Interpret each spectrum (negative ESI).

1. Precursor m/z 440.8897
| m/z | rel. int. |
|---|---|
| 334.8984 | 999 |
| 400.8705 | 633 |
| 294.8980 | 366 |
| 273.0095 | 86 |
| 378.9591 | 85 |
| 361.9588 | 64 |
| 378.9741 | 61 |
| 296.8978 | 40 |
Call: Likely inorganic or metal-containing ion. Estimated probability 0.80. RT = 6.1 min CE 30.

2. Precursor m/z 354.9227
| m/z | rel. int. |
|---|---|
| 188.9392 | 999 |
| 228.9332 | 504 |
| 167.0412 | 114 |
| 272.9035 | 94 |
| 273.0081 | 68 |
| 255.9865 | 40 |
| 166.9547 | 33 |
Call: Likely inorganic or metal-containing ion. Estimated probability 0.80. The spectrum may be mixed. RT = 6.1 min CE 30.

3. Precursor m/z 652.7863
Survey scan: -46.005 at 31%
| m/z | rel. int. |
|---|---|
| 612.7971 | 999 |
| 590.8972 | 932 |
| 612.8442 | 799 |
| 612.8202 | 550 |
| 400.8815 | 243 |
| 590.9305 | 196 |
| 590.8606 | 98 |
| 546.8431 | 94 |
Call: Likely inorganic or metal-containing ion. This scan alone may not settle the call. Estimated probability 0.78. RT = 6.1 min CE 30.

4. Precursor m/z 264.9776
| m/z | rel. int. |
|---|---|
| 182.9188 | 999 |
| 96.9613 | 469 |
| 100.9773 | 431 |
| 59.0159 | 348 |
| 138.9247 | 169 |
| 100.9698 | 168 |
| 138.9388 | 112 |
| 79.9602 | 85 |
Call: Likely inorganic or metal-containing ion. Estimated probability 0.80. The spectrum may be mixed. RT = 6.1 min CE 30.

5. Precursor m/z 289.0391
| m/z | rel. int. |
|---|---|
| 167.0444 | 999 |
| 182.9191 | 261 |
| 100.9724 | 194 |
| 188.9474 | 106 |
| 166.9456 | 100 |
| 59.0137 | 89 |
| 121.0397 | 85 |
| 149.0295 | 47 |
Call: Likely inorganic or metal-containing ion. This scan alone may not settle the call. Estimated probability 0.78. RT = 6.1 min CE 30.

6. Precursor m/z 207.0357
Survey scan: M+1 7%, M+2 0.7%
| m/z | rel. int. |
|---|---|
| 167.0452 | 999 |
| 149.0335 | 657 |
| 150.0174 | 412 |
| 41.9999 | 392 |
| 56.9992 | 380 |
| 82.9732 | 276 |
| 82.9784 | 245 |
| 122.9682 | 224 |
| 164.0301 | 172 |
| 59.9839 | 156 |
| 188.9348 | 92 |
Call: Precursor loses HNCO to 164.0301. Low-mass fragments fit 56.9992 C2HO2-. RT = 6.1 min CE 30.

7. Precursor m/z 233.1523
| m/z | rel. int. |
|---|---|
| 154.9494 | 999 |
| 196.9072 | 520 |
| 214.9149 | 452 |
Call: Likely inorganic or metal-containing ion. Estimated probability 0.80. The spectrum may be mixed. RT = 6.1 min CE 30.

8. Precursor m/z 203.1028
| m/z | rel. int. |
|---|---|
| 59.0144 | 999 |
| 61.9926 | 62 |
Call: Ion formula probably C8H15N2O4-. Estimated probability 0.68. The spectrum may be mixed. RT = 6.1 min CE 30.
Chance of each structure for C8H16N2O4 [M-H]-: N(6)-acetyl-N(6)-hydroxy-lysine, CC(=O)N(O)CCCCC(N)C(=O)O, p=25%; none of these, p=75%
Peak assignments: m/z 59.0144 C2H3O2-

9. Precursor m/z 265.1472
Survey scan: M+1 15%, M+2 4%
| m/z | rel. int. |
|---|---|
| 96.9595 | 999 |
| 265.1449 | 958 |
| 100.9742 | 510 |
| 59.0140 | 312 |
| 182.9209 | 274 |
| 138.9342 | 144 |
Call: Ion formula probably C12H25O4S-. Estimated probability 0.64. RT = 6.1 min CE 30.
Chance of each structure for C12H26O4S [M-H]-: Dodecyl sulfate, CCCCCCCCCCCCOS(=O)(=O)O, p=30%; none of these, p=70%
Peak assignments: m/z 59.0140 C2H3O2-; m/z 96.9595 HO4S-; m/z 265.1449 C12H25O4S- (precursor)

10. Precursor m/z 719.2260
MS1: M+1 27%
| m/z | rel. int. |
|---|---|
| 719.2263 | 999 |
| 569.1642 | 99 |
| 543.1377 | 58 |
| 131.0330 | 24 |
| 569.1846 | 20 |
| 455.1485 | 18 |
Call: Ion formula probably C27H43O22-. This scan alone may not settle the call. RT = 6.1 min CE 30.

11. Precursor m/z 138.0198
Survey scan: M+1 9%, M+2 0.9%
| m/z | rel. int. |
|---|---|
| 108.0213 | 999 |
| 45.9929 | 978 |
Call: Ion formula C6H4NO3-; adduct and structure open. This scan alone may not settle the call. RT = 6.1 min CE 30.

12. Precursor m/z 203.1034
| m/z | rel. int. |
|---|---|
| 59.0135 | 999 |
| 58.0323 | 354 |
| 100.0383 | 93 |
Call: Likely formula C8H16N2O4 ([M-H]-, ion C8H15N2O4-). Estimated probability 0.91. The spectrum may be mixed. RT = 6.2 min CE 30.
Peak assignments: m/z 59.0135 C2H3O2-

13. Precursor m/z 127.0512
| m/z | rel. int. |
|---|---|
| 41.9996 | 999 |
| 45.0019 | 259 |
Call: Likely formula C5H8N2O2 ([M-H]-, ion C5H7N2O2-). This scan alone may not settle the call. Estimated probability 0.70. RT = 6.2 min CE 30.
Chance of each structure for C5H8N2O2 [M-H]-: 5,6-dihydro thymine, CC1CNC(=O)NC1=O, p=12%; 5,5-Dimethylhydantoin, CC1(C)NC(=O)NC1=O, p=7%; none of these, p=81%
Peak assignments: m/z 41.9996 CNO-

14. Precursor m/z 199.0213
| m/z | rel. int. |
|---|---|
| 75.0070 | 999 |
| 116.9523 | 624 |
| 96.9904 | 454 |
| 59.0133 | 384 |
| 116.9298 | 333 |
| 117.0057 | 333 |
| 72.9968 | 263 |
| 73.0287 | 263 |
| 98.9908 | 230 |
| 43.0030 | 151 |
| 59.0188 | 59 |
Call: Low-mass fragments fit 73.0287 C3H5O2-, 59.0133 C2H3O2-. The spectrum may be mixed. RT = 6.2 min CE 30.

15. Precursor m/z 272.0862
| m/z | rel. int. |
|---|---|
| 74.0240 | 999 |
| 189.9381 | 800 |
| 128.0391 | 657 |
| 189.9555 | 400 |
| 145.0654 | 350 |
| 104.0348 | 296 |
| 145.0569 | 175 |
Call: Low-mass fragments fit 104.0348 C3H6NO3-, 74.0240 C2H4NO2-. RT = 6.2 min CE 30.

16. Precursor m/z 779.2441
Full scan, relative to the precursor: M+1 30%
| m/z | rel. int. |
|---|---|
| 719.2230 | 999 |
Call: Ion formula probably C29H47O24-. This ion alone may not settle the call. Estimated probability 0.52. RT = 6.2 min CE 30.
Peak assignments: m/z 719.2230 C27H43O22-

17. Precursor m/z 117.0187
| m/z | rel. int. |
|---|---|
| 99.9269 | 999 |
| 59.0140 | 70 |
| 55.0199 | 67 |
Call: Ion formula C4H5O4-; adduct and structure open. Much of the strong signal is not assigned to this ion. The spectrum may be mixed. RT = 6.2 min CE 30.

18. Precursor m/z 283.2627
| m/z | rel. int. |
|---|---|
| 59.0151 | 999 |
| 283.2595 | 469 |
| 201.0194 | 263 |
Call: Likely formula C18H36O2 ([M-H]-, ion C18H35O2-). Estimated probability 0.94. The spectrum may be mixed. RT = 6.2 min CE 30.
Chance of each structure for C18H36O2 [M-H]-: Palmityl acetate, CCCCCCCCCCCCCCCCOC(C)=O, p=27%; none of these, p=73%
Peak assignments: m/z 59.0151 C2H3O2-

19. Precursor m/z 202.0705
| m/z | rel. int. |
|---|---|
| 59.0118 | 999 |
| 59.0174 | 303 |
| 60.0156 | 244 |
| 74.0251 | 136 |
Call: Ion formula C8H12NO5-; adduct and structure open. This scan alone may not settle the call. Much of the strong signal is not assigned to this ion. The spectrum may be mixed. RT = 6.2 min CE 30.

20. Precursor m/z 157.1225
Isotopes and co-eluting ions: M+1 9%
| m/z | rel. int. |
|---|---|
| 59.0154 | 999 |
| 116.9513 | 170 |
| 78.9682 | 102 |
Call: Ion formula C9H17O2-; adduct and structure open. This scan alone may not settle the call. Much of the strong signal is not assigned to this ion. RT = 6.2 min CE 30.

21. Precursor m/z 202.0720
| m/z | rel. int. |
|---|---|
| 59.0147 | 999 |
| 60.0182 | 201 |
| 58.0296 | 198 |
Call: Likely formula C8H13NO5 ([M-H]-, ion C8H12NO5-). Estimated probability 0.78. The spectrum may be mixed. RT = 6.2 min CE 30.
Peak assignments: m/z 58.0296 C2H4NO-; m/z 59.0147 C2H3O2-

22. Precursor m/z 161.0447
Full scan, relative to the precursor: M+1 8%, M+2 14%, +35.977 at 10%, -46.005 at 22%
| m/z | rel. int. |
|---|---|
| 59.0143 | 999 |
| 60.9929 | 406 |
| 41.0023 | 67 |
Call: Ion formula C6H9O5-; adduct and structure open. Estimated probability 0.99. RT = 6.2 min CE 30.
Peak assignments: m/z 41.0023 C2HO-; m/z 59.0143 C2H3O2-; m/z 60.9929 CHO3-

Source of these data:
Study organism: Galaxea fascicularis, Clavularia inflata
MS platform: ABI Sciex 6600 TripleTOF
Method: HILIC, negative mode
Treatment: control (27 °C)
Material: whole coral holobiont
Time: 72 h
Run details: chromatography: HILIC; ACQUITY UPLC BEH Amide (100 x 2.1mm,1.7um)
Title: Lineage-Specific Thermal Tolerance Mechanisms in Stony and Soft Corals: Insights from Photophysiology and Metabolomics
